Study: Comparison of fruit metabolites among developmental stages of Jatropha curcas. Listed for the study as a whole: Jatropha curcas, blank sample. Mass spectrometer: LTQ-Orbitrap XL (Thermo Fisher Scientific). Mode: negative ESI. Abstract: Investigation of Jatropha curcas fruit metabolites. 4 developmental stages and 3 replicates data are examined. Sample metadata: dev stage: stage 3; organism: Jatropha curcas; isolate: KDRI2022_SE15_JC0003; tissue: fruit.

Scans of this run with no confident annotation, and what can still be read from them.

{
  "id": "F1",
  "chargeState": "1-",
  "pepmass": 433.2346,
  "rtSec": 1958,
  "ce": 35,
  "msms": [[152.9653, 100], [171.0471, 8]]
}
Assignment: Best ion formula, uncertain: C21H38O7P-. This scan alone may not settle the call. Much of the strong signal is not assigned to this ion.

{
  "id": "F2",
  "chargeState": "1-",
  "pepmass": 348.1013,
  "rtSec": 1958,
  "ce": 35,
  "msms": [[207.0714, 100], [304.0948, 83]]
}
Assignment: Best ion formula, uncertain: C16H18N3O4S-. This scan alone may not settle the call.

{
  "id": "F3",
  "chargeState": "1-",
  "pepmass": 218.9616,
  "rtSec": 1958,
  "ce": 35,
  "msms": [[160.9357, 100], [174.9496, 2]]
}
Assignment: Best ion formula, uncertain: C8H5Cl2O3-. Much of the strong signal is not assigned to this ion.

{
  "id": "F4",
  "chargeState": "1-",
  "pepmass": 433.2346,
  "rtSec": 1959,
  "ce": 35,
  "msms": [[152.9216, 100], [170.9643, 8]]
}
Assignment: Best ion formula, uncertain: C21H38O7P-. This scan alone may not settle the call. Much of the strong signal is not assigned to this ion.

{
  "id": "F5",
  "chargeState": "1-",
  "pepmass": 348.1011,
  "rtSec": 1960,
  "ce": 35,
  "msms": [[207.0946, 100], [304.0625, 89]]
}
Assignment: [M-H]- of C16H19N3O4S; a weak lead is Ampicillin, CC1(C)SC2C(NC(=O)C(N)c3ccccc3)C(=O)N2C1C(=O)O or something close to it. This scan alone may not settle the call.
Annotated peaks: 304.0625 C15H14NO4S- (loss of CH4N2)
Candidates for C16H19N3O4S [M-H]-, with the chance of each: Ampicillin, CC1(C)SC2C(NC(=O)C(N)c3ccccc3)C(=O)N2C1C(=O)O: 0.56 | CC1(C)SC2CN(NC(=O)Cc3ccccc3)C(=O)N2C1C(=O)O: 0.06 | Penicillin T, CC1(C)SC2C(NC(=O)Cc3ccc(N)cc3)C(=O)N2C1C(=O)O: 0.06 | cephradine, CC1=C(C(=O)O)N2C(=O)C(NC(=O)C(N)C3=CCC=CC3)C2SC1: 0.04 | other: 0.28

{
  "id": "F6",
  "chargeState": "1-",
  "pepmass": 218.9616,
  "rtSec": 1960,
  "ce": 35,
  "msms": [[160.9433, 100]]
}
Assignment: Best ion formula, uncertain: C8H5Cl2O3-. This scan alone may not settle the call. Much of the strong signal is not assigned to this ion.

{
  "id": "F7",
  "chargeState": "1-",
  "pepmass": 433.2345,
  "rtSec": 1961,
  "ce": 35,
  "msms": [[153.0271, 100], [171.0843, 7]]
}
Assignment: Best ion formula, uncertain: C21H38O7P-. This scan alone may not settle the call. Much of the strong signal is not assigned to this ion.

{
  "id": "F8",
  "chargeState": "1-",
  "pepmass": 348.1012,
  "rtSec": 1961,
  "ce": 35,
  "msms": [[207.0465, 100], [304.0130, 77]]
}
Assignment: [M-H]- of C16H19N3O4S; a weak lead is Ampicillin, CC1(C)SC2C(NC(=O)C(N)c3ccccc3)C(=O)N2C1C(=O)O or something close to it. This scan alone may not settle the call.
Candidates for C16H19N3O4S [M-H]-, with the chance of each: Ampicillin, CC1(C)SC2C(NC(=O)C(N)c3ccccc3)C(=O)N2C1C(=O)O: 0.56 | CC1(C)SC2CN(NC(=O)Cc3ccccc3)C(=O)N2C1C(=O)O: 0.06 | Penicillin T, CC1(C)SC2C(NC(=O)Cc3ccc(N)cc3)C(=O)N2C1C(=O)O: 0.06 | cephradine, CC1=C(C(=O)O)N2C(=O)C(NC(=O)C(N)C3=CCC=CC3)C2SC1: 0.04 | other: 0.28
